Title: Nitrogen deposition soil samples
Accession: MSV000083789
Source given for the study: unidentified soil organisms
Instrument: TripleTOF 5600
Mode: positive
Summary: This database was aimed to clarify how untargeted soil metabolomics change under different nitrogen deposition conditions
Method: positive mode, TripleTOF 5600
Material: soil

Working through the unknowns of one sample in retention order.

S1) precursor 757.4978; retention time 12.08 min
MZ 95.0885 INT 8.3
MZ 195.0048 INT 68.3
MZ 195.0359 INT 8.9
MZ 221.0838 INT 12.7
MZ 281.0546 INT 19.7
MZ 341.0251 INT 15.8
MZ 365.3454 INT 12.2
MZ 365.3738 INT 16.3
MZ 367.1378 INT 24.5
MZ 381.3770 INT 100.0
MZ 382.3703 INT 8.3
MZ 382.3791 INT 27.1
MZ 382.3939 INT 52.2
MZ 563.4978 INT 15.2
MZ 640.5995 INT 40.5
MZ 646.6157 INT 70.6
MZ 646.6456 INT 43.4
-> Tentative composition C39H75NaO10P+.

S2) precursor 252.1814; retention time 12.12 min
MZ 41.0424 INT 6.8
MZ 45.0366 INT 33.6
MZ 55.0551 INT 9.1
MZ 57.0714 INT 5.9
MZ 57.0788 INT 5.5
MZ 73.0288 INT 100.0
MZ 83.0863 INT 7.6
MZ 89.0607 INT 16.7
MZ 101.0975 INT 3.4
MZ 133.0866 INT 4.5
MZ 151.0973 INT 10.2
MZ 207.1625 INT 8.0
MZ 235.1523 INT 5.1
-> [M+NH4]+ of C11H22O5; best candidate, uncertain: 2-[2-(2-butoxyethoxy)ethoxy]ethyl formate, CCCCOCCOCCOCCOC=O.
Possible structures for C11H22O5 [M+NH4]+ (probability): 2-[2-(2-butoxyethoxy)ethoxy]ethyl formate, CCCCOCCOCCOCCOC=O (0.59) | other (0.41)
Peak assignments: 55.0551 = C4H7+ | 57.0714 = C4H9+ | 73.0288 = C3H5O2+ | 83.0863 = C6H11+ | 89.0607 = C4H9O2+ | 133.0866 = C6H13O3+ | 151.0973 = C6H15O4+ | 235.1523 = C11H23O5+ (NH3 lost)

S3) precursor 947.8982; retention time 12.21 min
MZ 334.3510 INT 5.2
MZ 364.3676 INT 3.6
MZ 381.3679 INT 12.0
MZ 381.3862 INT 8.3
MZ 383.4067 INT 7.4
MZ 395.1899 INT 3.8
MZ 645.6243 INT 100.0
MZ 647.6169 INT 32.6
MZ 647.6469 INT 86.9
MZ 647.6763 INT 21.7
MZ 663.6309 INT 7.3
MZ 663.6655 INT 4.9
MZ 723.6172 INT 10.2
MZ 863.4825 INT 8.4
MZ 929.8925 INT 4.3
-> Tentative composition C61H119O6+.
